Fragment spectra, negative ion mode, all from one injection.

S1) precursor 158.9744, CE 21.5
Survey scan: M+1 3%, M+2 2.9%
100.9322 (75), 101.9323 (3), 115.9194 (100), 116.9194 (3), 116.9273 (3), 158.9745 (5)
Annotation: Likely inorganic or metal-containing ion. Estimated probability 0.80. RT 16.9 min.

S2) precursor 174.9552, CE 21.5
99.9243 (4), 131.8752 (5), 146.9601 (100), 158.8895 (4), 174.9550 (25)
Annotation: Likely inorganic or metal-containing ion. Estimated probability 0.80. RT 16.9 min.

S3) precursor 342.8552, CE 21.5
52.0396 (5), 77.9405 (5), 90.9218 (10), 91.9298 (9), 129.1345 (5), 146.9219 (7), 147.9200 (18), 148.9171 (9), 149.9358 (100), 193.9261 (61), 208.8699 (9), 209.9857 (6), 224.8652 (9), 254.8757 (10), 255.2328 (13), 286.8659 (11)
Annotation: Likely inorganic or metal-containing ion. Estimated probability 0.80. RT 16.9 min.

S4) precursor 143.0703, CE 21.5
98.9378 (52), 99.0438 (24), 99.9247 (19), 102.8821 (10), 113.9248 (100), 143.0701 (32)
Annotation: Likely inorganic or metal-containing ion. Estimated probability 0.80. The spectrum may be mixed. RT 16.9 min.

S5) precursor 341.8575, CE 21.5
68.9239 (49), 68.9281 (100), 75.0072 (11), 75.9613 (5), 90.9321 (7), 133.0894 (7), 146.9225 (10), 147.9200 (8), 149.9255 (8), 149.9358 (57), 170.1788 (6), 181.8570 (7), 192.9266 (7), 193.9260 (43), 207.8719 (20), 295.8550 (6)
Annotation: Likely inorganic or metal-containing ion. Estimated probability 0.80. RT 16.9 min.

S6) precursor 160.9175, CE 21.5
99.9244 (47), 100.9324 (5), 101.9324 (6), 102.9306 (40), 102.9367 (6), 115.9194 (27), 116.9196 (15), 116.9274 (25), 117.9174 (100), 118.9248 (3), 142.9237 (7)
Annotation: Likely inorganic or metal-containing ion. Estimated probability 0.80. The spectrum may be mixed. RT 17.0 min.

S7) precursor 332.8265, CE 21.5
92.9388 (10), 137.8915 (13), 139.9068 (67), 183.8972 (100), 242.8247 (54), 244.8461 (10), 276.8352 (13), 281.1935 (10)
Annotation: Likely inorganic or metal-containing ion. Estimated probability 0.80. RT 17.0 min.

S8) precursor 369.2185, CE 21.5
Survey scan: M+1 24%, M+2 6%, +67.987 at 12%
130.9917 (12), 147.8284 (16), 233.1659 (80, C14H21N2O-), 295.1821 (100, C19H23N2O- (loss of C3H6O2))
Annotation: Best ion formula, uncertain: C22H29N2O3-. Estimated probability 0.59. RT 17.0 min.

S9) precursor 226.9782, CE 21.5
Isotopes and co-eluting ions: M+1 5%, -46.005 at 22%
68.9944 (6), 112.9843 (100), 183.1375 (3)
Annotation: Likely inorganic or metal-containing ion. A better scan would help confirm this. Estimated probability 0.78. RT 17.0 min.

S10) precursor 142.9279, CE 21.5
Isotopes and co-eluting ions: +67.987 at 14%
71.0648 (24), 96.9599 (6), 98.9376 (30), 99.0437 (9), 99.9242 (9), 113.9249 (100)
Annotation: Likely inorganic or metal-containing ion. Estimated probability 0.80. RT 17.0 min.

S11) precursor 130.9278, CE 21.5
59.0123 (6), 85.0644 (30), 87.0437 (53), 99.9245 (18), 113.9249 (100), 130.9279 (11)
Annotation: Likely inorganic or metal-containing ion. Estimated probability 0.80. The spectrum may be mixed. RT 17.0 min.

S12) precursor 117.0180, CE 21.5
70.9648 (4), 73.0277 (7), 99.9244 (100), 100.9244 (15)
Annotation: Likely inorganic or metal-containing ion. Estimated probability 0.80. The spectrum may be mixed. RT 17.0 min.

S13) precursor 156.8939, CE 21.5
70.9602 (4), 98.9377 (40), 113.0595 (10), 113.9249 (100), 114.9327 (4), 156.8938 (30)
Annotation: Likely inorganic or metal-containing ion. Estimated probability 0.80. The spectrum may be mixed. RT 17.0 min.

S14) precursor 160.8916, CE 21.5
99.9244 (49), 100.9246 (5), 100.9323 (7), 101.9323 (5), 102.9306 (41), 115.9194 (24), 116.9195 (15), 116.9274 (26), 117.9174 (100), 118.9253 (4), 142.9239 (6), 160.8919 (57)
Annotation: Likely inorganic or metal-containing ion. Estimated probability 0.80. The spectrum may be mixed. RT 17.0 min.

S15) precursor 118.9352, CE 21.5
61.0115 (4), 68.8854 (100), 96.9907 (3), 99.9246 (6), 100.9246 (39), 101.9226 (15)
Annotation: Likely inorganic or metal-containing ion. A better scan would help confirm this. Estimated probability 0.78. The spectrum may be mixed. RT 17.0 min.

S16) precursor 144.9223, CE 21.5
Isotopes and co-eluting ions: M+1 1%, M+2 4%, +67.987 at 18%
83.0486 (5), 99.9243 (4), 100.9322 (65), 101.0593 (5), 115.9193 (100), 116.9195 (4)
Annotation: Likely inorganic or metal-containing ion. Estimated probability 0.80. RT 17.0 min.

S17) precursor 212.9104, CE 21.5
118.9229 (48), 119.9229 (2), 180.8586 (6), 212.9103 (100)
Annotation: Likely inorganic or metal-containing ion. Estimated probability 0.80. RT 17.0 min.

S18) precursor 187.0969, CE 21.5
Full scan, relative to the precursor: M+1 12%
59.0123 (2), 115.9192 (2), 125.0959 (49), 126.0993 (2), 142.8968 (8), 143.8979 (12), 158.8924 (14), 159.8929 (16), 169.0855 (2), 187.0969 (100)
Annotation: Likely inorganic or metal-containing ion. A better scan would help confirm this. Estimated probability 0.78. RT 17.0 min.

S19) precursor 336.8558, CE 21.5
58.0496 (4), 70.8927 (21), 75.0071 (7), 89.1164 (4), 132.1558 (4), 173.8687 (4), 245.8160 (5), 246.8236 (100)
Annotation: Likely inorganic or metal-containing ion. Estimated probability 0.80. RT 17.0 min.

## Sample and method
Organism: Solanum lycopersicum
Acquired on: Thermo Q Exactive Plus Orbitrap
Study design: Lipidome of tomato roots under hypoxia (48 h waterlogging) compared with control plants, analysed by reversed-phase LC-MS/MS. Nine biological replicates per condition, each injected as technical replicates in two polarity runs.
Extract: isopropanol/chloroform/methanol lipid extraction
Treatment: control (no waterlogging)
Strain: Moneymaker
Method: C30 reversed phase, negative mode
Material: roots
Title: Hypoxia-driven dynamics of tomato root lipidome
